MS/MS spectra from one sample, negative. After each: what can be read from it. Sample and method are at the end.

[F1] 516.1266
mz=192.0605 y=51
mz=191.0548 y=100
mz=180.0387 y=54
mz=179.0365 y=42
Best ion formula, uncertain: C25H23O12-. What was isolated is the M+1 isotope of that ion. RT 5.6 min. CE 30.

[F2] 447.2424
mz=161.0239 y=100 assignment=C9H5O3-
mz=133.0304 y=34
mz=133.0177 y=48
Likely formula C25H36O7 ([M-H]-, ion C25H35O7-). This scan alone may not settle the call. Estimated probability 0.90. RT 5.7 min. CE 30.

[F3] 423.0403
mz=343.0862 y=27
mz=328.0585 y=100 assignment=C17H12O7-•
mz=313.0377 y=48
Likely formula C18H16O10S ([M-H]-, ion C18H15O10S-). Likely class: Flavonoids. Estimated probability 0.98. RT 5.7 min. CE 30.
Ranked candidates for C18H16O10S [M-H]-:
Mikanin 3-O-sulfate, COc1ccc(-c2oc3cc(OC)c(OC)c(O)c3c(=O)c2OS(=O)(=O)O)cc1 (0.06)
Quercetin 7,3',4'-trimethyl ether 3-sulfate, COc1cc(O)c2c(=O)c(OS(=O)(=O)O)c(-c3ccc(OC)c(OC)c3)oc2c1 (0.04)
COc1ccc(-c2oc3cc(OS(=O)(=O)O)c(OC)c(O)c3c(=O)c2OC)cc1 (in silico) (0.04)
not listed (0.86)

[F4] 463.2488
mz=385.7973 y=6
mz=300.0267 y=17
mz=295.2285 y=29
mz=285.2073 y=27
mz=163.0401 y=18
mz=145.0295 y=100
Ranked ion formulas (unconfirmed): C29H35O5- 0.58; C22H40O8P- 0.17. If right, neutral C29H36O5, [M-H]-. Assuming C29H35O5-: fragment formulas: 163.0401 C9H7O3-, 145.0295 C9H5O2-. RT 5.8 min. CE 30.

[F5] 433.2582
mz=163.0390 y=37 assignment=C9H7O3-
mz=146.0311 y=32
mz=145.0287 y=100 assignment=C9H5O2-
Likely formula C25H38O6 ([M-H]-, ion C25H37O6-). This scan alone may not settle the call. Estimated probability 0.92. RT 5.8 min. CE 30.
Ranked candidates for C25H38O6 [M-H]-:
O=C(O)CCCCCCCC(O)CCCCCCCOC(=O)C=Cc1ccc(O)cc1 (in silico) (0.04)
O=C(O)CCCCCCCCC(O)CCCCCCOC(=O)C=Cc1ccc(O)cc1 (in silico) (0.03)
O=C(O)CCCCCCCCC(CCCCCCO)OC(=O)C=Cc1ccc(O)cc1 (in silico) (0.03)
not listed (0.90)

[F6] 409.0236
mz=314.0420 y=100 assignment=C16H10O7-•
mz=299.0209 y=48
Likely formula C17H14O10S ([M-H]-, ion C17H13O10S-). Likely class: Flavonoids. Estimated probability 0.99. RT 5.8 min. CE 30.

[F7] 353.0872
mz=191.0550 y=100 assignment=C7H11O6- quinate
mz=183.0079 y=40
[M-H]- of C16H18O9, probably Chlorogenic Acid, O=C(C=Cc1ccc(O)c(O)c1)OC1CC(O)(C(=O)O)CC(O)C1O. This scan alone may not settle the call. Estimated probability 0.73. RT 5.8 min. CE 30.
Ranked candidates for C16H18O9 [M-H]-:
Chlorogenic Acid, O=C(C=Cc1ccc(O)c(O)c1)OC1CC(O)(C(=O)O)CC(O)C1O (0.73)
Cryptochlorogenic acid, O=C(C=Cc1ccc(O)c(O)c1)OC1C(O)CC(O)(C(=O)O)CC1O (0.06)
1-Caffeoylquinic acid, O=C(C=Cc1ccc(O)c(O)c1)OC1(C(=O)O)CC(O)C(O)C(O)C1 (0.03)
not listed (0.18)

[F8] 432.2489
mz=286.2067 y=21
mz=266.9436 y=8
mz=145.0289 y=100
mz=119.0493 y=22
Composition C25H35O6-; not identified further. What was isolated is the M+1 isotope of that ion. Estimated probability 0.95. RT 5.8 min. CE 30.

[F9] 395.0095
mz=165.0191 y=100 assignment=C8H5O4-
mz=121.0273 y=35
Likely formula C16H12O10S ([M-H]-, ion C16H11O10S-). Likely class: Flavonoids. This scan alone may not settle the call. Estimated probability 0.92. RT 5.9 min. CE 30.
Ranked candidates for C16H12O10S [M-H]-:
COc1cc(O)c2c(=O)c(O)c(-c3ccc(O)c(OS(=O)(=O)O)c3)oc2c1 (in silico) (0.10)
Rhamnetin 3-O-sulfate, COc1cc(O)c2c(=O)c(OS(=O)(=O)O)c(-c3ccc(O)c(O)c3)oc2c1 (0.06)
COc1cc(O)c2c(=O)c(O)c(-c3ccc(OS(=O)(=O)O)c(O)c3)oc2c1 (in silico) (0.04)
not listed (0.80)

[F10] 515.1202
mz=353.0883 y=38 assignment=C16H17O9-
mz=343.3958 y=6
mz=287.2259 y=16
mz=191.0563 y=62 assignment=C7H11O6-
mz=179.0347 y=100 assignment=C9H7O4-
mz=173.0437 y=31
mz=135.0435 y=27
Tentatively 3,4-di-O-caffeoylquinic acid, O=C(C=Cc1ccc(O)c(O)c1)OC1CC(O)(C(=O)O)CC(O)C1OC(=O)C=Cc1ccc(O)c(O)c1 (C25H24O12, [M-H]-). Likely class: Organooxygen compounds. Estimated probability 0.70. RT 5.9 min. CE 30.
Ranked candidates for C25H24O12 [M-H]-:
3,4-di-O-caffeoylquinic acid, O=C(C=Cc1ccc(O)c(O)c1)OC1CC(O)(C(=O)O)CC(O)C1OC(=O)C=Cc1ccc(O)c(O)c1 (0.70)
Isochlorogenic acid A, O=C(C=Cc1ccc(O)c(O)c1)OC1CC(O)(C(=O)O)CC(OC(=O)C=Cc2ccc(O)c(O)c2)C1O (0.05)
not listed (0.25)

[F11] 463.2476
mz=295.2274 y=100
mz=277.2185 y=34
Best ion formula, uncertain: C22H37O10-. What was isolated is the M+2 isotope of that ion. Estimated probability 0.52. RT 5.9 min. CE 30.

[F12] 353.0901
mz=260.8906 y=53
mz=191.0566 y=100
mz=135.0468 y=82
Composition C16H17O9-; not identified further. This scan alone may not settle the call. Some main peaks are unassigned, so the spectrum may be mixed. RT 5.9 min. CE 30.

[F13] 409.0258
mz=314.0429 y=100 assignment=C16H10O7-•
mz=299.0191 y=53
Likely formula C17H14O10S ([M-H]-, ion C17H13O10S-). Likely class: Flavonoids. Estimated probability 0.99. RT 6.0 min. CE 30.

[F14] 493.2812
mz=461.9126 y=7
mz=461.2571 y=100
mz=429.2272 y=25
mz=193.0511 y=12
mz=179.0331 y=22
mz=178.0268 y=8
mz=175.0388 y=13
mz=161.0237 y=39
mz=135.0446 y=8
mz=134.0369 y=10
Likely formula C27H42O8 ([M-H]-, ion C27H41O8-). RT 6.0 min. CE 30.

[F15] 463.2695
mz=463.2696 y=100 assignment=C26H39O7- precursor
mz=432.3744 y=3
mz=431.2440 y=41 assignment=C25H35O6- (loss of CH4O)
mz=295.2279 y=8 assignment=C18H31O3-
mz=269.2147 y=5
mz=193.0506 y=11 assignment=C10H9O4-
mz=180.0382 y=6
mz=179.0348 y=44 assignment=C9H7O4-
mz=178.0266 y=3
mz=175.0388 y=24
mz=162.0297 y=5
mz=161.0241 y=37 assignment=C9H5O3-
mz=160.0161 y=4
mz=135.0449 y=49 assignment=C8H7O2-
mz=134.0370 y=36 assignment=C8H6O2-•
mz=133.0298 y=7 assignment=C8H5O2-
Best ion formula, uncertain: C26H39O7-. This scan alone may not settle the call. Estimated probability 0.80. RT 6.1 min. CE 30.

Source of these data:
Source: Ipomoea batatas
Instrument: Shimadzu LCMS-9030
Study design: Leaf metabolite profiles of four sweet potato cultivars grown in a randomized block trial in South Africa were compared by untargeted LC-MS. The aim was to find biochemical differences between cultivars.
Sample metadata: material: leaves; method: reversed-phase C18, negative mode, Shimadzu LCMS-9030 qTOF; extract: 80% methanol; strain: Atacama; number: 3
Dataset: Metabolomic profiles of sweet potato (Ipomoea batatas) cultivars: Insights into biochemical differences
